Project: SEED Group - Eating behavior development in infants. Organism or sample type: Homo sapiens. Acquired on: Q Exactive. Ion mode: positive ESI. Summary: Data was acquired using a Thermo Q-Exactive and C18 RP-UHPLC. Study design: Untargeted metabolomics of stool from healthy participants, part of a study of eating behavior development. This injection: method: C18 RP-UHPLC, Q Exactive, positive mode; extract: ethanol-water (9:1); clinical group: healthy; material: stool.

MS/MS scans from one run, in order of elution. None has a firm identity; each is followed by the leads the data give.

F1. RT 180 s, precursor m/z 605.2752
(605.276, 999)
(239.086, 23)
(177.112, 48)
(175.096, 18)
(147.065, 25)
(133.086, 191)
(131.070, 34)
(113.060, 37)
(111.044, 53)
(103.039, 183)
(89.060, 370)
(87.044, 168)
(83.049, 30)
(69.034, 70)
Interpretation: Ranked ion formulas (unconfirmed): C35H41O9+ 0.29; C23H45N2O16+ 0.27. Fragments with one fitting formula: 111.044 C6H7O2+, 103.039 C4H7O3+, 89.060 C4H9O2+, 87.044 C4H7O2+, 83.049 C5H7O+, 69.034 C4H5O+.

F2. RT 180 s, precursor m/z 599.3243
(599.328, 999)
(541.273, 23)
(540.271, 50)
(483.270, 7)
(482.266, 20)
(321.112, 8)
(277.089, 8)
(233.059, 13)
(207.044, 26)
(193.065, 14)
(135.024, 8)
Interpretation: Tentative composition C25H52NaO14+. This ion alone may not settle the call.

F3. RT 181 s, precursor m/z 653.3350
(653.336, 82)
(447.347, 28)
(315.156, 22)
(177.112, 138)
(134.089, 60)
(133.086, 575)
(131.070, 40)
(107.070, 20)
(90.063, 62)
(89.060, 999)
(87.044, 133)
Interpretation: Ranked ion formulas (unconfirmed): C28H54NaO15+ 0.30. Fragments with one fitting formula: 89.060 C4H9O2+, 87.044 C4H7O2+.

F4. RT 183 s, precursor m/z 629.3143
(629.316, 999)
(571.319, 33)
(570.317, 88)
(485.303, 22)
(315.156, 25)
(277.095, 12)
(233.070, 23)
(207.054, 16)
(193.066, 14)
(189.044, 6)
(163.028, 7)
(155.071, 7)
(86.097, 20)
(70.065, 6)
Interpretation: Fragments with one fitting formula: 86.097 C5H12N+, 70.065 C4H8N+.

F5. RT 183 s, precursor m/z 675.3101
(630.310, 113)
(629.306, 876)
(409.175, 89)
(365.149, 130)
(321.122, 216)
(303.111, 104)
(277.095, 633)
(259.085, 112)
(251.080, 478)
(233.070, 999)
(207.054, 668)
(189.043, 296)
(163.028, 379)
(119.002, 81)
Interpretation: Precursor loses CH2O2 to 629.306.

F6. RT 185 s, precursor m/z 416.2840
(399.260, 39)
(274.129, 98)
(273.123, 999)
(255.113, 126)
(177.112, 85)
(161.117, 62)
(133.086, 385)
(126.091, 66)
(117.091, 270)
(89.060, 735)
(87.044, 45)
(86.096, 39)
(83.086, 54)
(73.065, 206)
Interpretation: Composition C18H42NO9+; not identified further. Likely class: Organooxygen compounds.
Peaks: 73.065 C4H9O+; 83.086 C6H11+; 87.044 C4H7O2+; 89.060 C4H9O2+; 117.091 C6H13O2+; 161.117 C8H17O3+; 177.112 C8H17O4+

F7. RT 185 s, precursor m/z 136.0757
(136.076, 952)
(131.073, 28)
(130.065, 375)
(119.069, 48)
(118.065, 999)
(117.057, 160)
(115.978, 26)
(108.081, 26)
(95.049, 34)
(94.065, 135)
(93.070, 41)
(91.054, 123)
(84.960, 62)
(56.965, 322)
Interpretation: Tentative composition C8H10NO+.
Peaks: 91.054 C7H7+ (loss of CH3NO); 93.070 C7H9+ (loss of HNCO); 94.065 C6H8N+ (loss of C2H2O); 117.057 C8H7N+•; 118.065 C8H8N+ (loss of H2O); 136.076 precursor

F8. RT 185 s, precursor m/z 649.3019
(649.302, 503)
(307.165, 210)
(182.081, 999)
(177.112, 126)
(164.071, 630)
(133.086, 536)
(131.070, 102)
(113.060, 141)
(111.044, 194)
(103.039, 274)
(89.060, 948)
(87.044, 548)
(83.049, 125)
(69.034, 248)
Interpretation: Ranked ion formulas (unconfirmed): C25H49N2O17+ 0.22. Fragments with one fitting formula: 131.070 C6H11O3+, 113.060 C6H9O2+, 111.044 C6H7O2+, 103.039 C4H7O3+, 89.060 C4H9O2+, 87.044 C4H7O2+, 83.049 C5H7O+, 69.034 C4H5O+.

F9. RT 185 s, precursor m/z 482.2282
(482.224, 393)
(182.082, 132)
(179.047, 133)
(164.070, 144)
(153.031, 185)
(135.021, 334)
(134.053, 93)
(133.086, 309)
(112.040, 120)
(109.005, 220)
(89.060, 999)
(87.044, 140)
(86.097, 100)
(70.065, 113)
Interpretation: Fragments with one fitting formula: 89.060 C4H9O2+, 87.044 C4H7O2+, 86.097 C5H12N+, 70.065 C4H8N+.

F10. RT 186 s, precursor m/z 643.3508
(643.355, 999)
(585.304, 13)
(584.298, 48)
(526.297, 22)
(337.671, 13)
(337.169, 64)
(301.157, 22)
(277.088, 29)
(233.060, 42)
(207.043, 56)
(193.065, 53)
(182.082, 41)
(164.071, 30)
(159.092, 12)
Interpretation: C27H56NaO15+; most likely C27H56O15 as [M+Na]+. No structure assigned. Likely class: Glycerolipids. This ion alone may not settle the call.
Peaks: 193.065 C14H9O+; 233.060 C16H9O2+; 277.088 C9H18NaO8+; 643.355 precursor

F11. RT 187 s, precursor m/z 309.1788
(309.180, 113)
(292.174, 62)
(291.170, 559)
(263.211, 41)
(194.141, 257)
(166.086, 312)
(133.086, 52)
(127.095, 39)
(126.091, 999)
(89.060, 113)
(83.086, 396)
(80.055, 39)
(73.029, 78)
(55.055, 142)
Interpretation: Tentative composition C16H25N2O4+. This scan alone may not settle the call.
Peaks: 55.055 C4H7+; 73.029 C3H5O2+; 83.086 C6H11+; 126.091 C7H12NO+; 166.086 C9H12NO2+; 194.141 C11H18N2O+•; 291.170 C16H23N2O3+ (loss of H2O); 309.180 precursor

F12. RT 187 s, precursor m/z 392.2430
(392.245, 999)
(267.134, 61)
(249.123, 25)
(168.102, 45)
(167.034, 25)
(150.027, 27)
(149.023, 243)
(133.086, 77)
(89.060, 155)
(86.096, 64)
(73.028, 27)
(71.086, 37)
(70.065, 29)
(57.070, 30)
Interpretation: Tentative composition C22H34NO5+.
Peaks: 57.070 C4H9+; 70.065 C4H8N+; 71.086 C5H11+; 73.028 C3H5O2+; 86.096 C5H12N+; 149.023 C8H5O3+; 167.034 C8H7O4+; 168.102 C9H14NO2+; 392.245 precursor

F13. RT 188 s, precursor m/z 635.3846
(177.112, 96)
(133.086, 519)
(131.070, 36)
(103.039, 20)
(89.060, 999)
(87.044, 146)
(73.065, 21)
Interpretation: [M+H]+ of C28H58O15, probably HO-PEG14-OH, OCCOCCOCCOCCOCCOCCOCCOCCOCCOCCOCCOCCOCCOCCO. Likely class: Organooxygen compounds.
Possible structures for C28H58O15 [M+H]+ (probability): 0.83 HO-PEG14-OH, OCCOCCOCCOCCOCCOCCOCCOCCOCCOCCOCCOCCOCCOCCO; 0.17 something else
Peaks: 87.044 C4H7O2+; 89.060 C4H9O2+; 177.112 C8H17O4+

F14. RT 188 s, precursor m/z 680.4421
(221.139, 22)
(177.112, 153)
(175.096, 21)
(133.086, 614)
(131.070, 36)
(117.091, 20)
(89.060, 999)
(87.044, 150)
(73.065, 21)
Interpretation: C30H66NO15+; most likely C30H62O15 as [M+NH4]+. No structure assigned. Likely class: Organooxygen compounds.
Possible structures for C30H62O15 [M+NH4]+ (probability): 0.43 CCOCCOCCOCCOCCOCCOCCOCCOCCOCCOCCOCCOCCOCCOCCO; 0.17 OCCOCCOCCOCCOCCOCCOCCCCOCCOCCOCCOCCOCCOCCOCCO; 0.40 something else
Peaks: 87.044 C4H7O2+; 89.060 C4H9O2+; 177.112 C8H17O4+

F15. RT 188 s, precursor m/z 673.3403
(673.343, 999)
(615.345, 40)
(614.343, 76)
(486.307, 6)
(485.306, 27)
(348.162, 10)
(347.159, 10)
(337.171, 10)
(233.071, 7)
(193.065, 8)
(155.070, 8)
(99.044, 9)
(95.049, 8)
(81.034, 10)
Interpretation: Composition C28H58KO15+; not identified further. This ion alone may not settle the call.

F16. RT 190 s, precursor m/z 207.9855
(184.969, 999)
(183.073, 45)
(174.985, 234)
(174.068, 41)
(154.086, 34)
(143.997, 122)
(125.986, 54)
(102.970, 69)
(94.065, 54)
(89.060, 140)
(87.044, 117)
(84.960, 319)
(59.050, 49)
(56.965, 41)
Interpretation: Likely calcium adduct ion: CaC6H6N3OS+.

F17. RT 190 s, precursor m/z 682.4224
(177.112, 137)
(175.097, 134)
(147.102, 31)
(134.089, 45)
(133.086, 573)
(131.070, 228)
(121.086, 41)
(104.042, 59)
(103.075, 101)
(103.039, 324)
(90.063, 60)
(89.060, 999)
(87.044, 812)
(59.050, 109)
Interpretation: C29H64NO16+; most likely C29H60O16 as [M+NH4]+. No structure assigned.
Peaks: 59.050 C3H7O+; 87.044 C4H7O2+; 89.060 C4H9O2+; 103.039 C4H7O3+; 103.075 C5H11O2+; 121.086 C5H13O3+; 131.070 C6H11O3+; 175.097 C8H15O4+; 177.112 C8H17O4+

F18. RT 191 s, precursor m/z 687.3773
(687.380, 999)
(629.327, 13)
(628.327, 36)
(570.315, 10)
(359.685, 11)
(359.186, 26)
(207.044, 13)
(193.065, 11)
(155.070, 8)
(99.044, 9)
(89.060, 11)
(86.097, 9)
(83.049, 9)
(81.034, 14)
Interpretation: Fragments with one fitting formula: 99.044 C5H7O2+, 89.060 C4H9O2+, 86.097 C5H12N+, 83.049 C5H7O+, 81.034 C5H5O+.

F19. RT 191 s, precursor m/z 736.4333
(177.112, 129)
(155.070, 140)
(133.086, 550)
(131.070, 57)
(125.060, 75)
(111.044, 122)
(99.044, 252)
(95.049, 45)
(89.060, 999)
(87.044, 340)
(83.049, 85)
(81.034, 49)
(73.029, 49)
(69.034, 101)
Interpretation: C32H66NO17+; most likely C32H62O17 as [M+NH4]+. No structure assigned.
Possible structures for C32H62O17 [M+NH4]+ (probability): 0.12 OCCOCCOCCOCCOCCOCCOCCOC1COC2C(OCCOCCOCCOCCOCCOCCO)COC12 (in silico); 0.88 something else
Peaks: 69.034 C4H5O+; 73.029 C3H5O2+; 81.034 C5H5O+; 83.049 C5H7O+; 87.044 C4H7O2+; 89.060 C4H9O2+; 95.049 C6H7O+; 99.044 C5H7O2+; 111.044 C6H7O2+; 125.060 C7H9O2+; 131.070 C6H11O3+; 155.070 C8H11O3+; 177.112 C8H17O4+

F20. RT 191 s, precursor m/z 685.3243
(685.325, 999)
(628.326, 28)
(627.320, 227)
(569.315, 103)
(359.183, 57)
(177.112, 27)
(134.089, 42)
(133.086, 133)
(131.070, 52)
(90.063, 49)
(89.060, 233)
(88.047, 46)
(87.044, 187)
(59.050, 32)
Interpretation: Tentative composition C28H54NaO17+.
Peaks: 59.050 C3H7O+; 87.044 C4H7O2+; 89.060 C4H9O2+; 131.070 C6H11O3+; 177.112 C8H17O4+; 685.325 precursor

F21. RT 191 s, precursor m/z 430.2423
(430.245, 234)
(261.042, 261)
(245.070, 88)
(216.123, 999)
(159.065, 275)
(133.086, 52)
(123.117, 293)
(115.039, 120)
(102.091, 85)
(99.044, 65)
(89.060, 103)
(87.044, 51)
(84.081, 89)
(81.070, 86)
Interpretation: [M+H]+ of C21H35NO8, probably COC(=O)CCC(=O)OCCN1C(C)(C)CC(OC(=O)CCC(=O)OC)CC1(C)C.
Possible structures for C21H35NO8 [M+H]+ (probability): 0.75 COC(=O)CCC(=O)OCCN1C(C)(C)CC(OC(=O)CCC(=O)OC)CC1(C)C; 0.25 something else
Peaks: 81.070 C6H9+; 84.081 C5H10N+ tetrahydropyridinium (piperidine type); 87.044 C4H7O2+; 89.060 C4H9O2+; 99.044 C5H7O2+; 102.091 C5H12NO+; 115.039 C5H7O3+; 123.117 C9H15+; 159.065 C7H11O4+; 216.123 C10H18NO4+; 430.245 precursor

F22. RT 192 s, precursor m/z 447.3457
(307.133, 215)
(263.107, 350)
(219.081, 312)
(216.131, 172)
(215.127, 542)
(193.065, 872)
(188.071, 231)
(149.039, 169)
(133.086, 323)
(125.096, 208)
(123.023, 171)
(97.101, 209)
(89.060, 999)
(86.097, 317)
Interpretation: Fragments with one fitting formula: 125.096 C8H13O+, 97.101 C7H13+, 89.060 C4H9O2+, 86.097 C5H12N+.

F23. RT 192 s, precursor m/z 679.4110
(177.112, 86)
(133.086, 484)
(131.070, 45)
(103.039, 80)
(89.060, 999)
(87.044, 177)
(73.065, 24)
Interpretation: [M+H]+ of C30H62O16, probably HO-PEG15-OH, OCCOCCOCCOCCOCCOCCOCCOCCOCCOCCOCCOCCOCCOCCOCCO.
Possible structures for C30H62O16 [M+H]+ (probability): 0.86 HO-PEG15-OH, OCCOCCOCCOCCOCCOCCOCCOCCOCCOCCOCCOCCOCCOCCOCCO; 0.14 something else
Peaks: 87.044 C4H7O2+; 89.060 C4H9O2+; 103.039 C4H7O3+; 131.070 C6H11O3+; 177.112 C8H17O4+

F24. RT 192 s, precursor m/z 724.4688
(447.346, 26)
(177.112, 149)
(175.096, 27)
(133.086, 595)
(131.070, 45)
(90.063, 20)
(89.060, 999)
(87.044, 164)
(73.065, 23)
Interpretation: Tentative composition C32H70NO16+.
Possible structures for C32H66O16 [M+NH4]+ (probability): 0.11 OCCOCCOCCOCCOCCOCCOCCOCCCCOCCOCCOCCOCCOCCOCCOCCO (in silico); 0.04 CCOCCOCCOCCOCCOCCOCCOCCOCCOCCOCCOCCOCCOCCOCCOCCO; 0.85 something else
Peaks: 87.044 C4H7O2+; 89.060 C4H9O2+; 131.070 C6H11O3+; 177.112 C8H17O4+

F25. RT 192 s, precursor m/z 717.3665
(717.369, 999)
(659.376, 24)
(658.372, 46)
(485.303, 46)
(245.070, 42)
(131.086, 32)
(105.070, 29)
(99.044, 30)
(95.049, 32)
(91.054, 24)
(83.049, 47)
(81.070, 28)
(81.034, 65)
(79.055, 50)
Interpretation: Fragments with one fitting formula: 131.086 C10H11+, 105.070 C8H9+, 99.044 C5H7O2+, 95.049 C6H7O+, 91.054 C7H7+, 83.049 C5H7O+, 81.070 C6H9+, 81.034 C5H5O+, 79.055 C6H7+.

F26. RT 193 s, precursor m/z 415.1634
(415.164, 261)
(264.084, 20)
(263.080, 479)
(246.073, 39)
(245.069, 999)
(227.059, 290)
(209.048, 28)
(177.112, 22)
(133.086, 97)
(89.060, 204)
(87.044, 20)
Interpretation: Ranked ion formulas (unconfirmed): C17H27N4O6S+ 0.11. Fragments with one fitting formula: 89.060 C4H9O2+.

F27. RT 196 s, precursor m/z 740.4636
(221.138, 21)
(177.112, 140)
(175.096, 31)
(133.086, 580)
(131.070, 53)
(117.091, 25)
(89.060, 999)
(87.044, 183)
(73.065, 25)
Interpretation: [M+NH4]+ of C32H66O17, probably HO-PEG16-OH, OCCOCCOCCOCCOCCOCCOCCOCCOCCOCCOCCOCCOCCOCCOCCOCCO.
Possible structures for C32H66O17 [M+NH4]+ (probability): 0.84 HO-PEG16-OH, OCCOCCOCCOCCOCCOCCOCCOCCOCCOCCOCCOCCOCCOCCOCCOCCO; 0.16 something else
Peaks: 87.044 C4H7O2+; 89.060 C4H9O2+; 131.070 C6H11O3+; 177.112 C8H17O4+

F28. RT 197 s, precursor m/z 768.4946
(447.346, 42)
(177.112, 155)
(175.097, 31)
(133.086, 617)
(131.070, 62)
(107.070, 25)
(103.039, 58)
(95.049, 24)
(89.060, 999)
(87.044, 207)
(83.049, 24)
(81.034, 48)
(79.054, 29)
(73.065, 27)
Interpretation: C34H74NO17+; most likely C34H70O17 as [M+NH4]+. No structure assigned. Likely class: Organooxygen compounds.
Possible structures for C34H70O17 [M+NH4]+ (probability): 0.14 CCOCCOCCOCCOCCOCCOCCOCCOCCOCCOCCOCCOCCOCCOCCOCCOCCO (in silico); 0.86 something else
Peaks: 81.034 C5H5O+; 87.044 C4H7O2+; 89.060 C4H9O2+; 103.039 C4H7O3+; 131.070 C6H11O3+; 177.112 C8H17O4+

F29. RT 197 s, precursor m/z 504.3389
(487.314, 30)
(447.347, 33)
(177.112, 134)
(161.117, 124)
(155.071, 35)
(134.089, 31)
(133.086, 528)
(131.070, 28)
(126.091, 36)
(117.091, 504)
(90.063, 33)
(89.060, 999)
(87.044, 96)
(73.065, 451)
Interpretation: Tentatively CCOCCOCCOCCOCCOCCOCCOCCOCCOCCOCCO (C22H46O11, [M+NH4]+). Likely class: Organooxygen compounds.
Possible structures for C22H46O11 [M+NH4]+ (probability): 0.60 CCOCCOCCOCCOCCOCCOCCOCCOCCOCCOCCO; 0.40 something else
Peaks: 73.065 C4H9O+; 87.044 C4H7O2+; 89.060 C4H9O2+; 117.091 C6H13O2+; 161.117 C8H17O3+; 177.112 C8H17O4+
